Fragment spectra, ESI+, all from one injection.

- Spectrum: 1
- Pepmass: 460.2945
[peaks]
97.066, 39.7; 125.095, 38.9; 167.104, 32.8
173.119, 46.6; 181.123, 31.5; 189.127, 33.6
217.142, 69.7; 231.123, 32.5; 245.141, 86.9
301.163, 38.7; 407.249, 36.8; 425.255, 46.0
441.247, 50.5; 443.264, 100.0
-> Mass differences fit H2O + NH3 to 425.255. Small ions: 97.066 C6H9O+. Elutes at 4.4 min.

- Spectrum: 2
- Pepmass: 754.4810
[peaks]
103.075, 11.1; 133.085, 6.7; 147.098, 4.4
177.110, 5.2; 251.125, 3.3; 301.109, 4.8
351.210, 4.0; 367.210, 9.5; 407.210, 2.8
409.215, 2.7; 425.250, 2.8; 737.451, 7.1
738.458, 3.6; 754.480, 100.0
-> Best ion formula, uncertain: C33H72NO17+. Confidence 0.75. Elutes at 3.5 min.
Annotated peaks: m/z 103.075 C5H11O2+ | m/z 133.085 C6H13O3+ | m/z 301.109 C20H15NO2+• | m/z 351.210 C27H27+ | m/z 367.210 C20H31O6+ | m/z 407.210 C25H29NO4+• | m/z 409.215 C29H29O2+ | m/z 737.451 C33H69O17+ (NH3 lost) | m/z 754.480 C33H72NO17+ (precursor)

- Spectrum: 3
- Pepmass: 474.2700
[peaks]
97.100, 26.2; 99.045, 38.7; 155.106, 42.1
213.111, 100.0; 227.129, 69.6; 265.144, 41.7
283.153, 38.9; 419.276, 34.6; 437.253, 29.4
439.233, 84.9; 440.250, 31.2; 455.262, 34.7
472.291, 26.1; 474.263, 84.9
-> Mass differences fit H2O + NH3 to 439.233. Elutes at 4.7 min.

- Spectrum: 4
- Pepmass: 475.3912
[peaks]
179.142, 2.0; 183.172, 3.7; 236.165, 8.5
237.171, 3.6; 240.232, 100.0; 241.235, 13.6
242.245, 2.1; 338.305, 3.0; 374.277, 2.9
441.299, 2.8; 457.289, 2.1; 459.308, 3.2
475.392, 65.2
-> Ranked ion formulas (unconfirmed): C29H51N2O3+, score 0.16. Elutes at 5.4 min.

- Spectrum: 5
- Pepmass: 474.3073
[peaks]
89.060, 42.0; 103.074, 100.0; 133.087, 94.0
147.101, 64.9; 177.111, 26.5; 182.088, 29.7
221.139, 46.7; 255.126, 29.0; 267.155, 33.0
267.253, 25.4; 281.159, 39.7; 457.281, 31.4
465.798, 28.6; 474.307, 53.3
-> Mass differences fit NH3 to 457.281. Small ions: 89.060 C4H9O2+. Elutes at 3.7 min.

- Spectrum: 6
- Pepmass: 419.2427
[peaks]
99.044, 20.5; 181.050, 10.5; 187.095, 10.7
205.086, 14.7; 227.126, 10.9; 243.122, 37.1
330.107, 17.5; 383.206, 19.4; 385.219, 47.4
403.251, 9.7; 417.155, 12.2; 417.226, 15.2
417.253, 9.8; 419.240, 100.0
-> No confident match or formula. Elutes at 4.1 min.

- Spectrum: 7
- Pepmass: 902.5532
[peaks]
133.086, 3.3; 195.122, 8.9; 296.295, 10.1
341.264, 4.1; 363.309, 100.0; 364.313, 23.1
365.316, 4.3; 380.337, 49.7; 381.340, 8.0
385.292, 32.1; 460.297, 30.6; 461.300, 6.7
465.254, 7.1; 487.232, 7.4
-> Tentatively CCCCCCCCCCCCOCCOCCOCCOCCOS(=O)(=O)O or a related isomer (C20H42O8S, [2M+NH4]+). This ion alone may not settle the call. Confidence 0.53. Elutes at 6.1 min.
Annotated peaks: m/z 195.122 C8H19O5+ | m/z 296.295 C19H38NO+ | m/z 380.337 C24H46NS+

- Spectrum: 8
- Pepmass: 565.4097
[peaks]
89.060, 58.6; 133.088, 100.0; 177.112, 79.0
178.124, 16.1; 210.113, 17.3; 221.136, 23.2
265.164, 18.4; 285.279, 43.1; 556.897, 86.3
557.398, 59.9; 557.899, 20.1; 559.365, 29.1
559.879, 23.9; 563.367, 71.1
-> Best ion formula, uncertain: C33H57O7+. Elutes at 7.3 min.

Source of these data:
Species named by the depositors: Homo sapiens
Acquired on: maXis
Preparation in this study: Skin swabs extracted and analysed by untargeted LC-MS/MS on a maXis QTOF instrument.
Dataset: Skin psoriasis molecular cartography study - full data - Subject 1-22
Keywords: Skin, Psoriasis
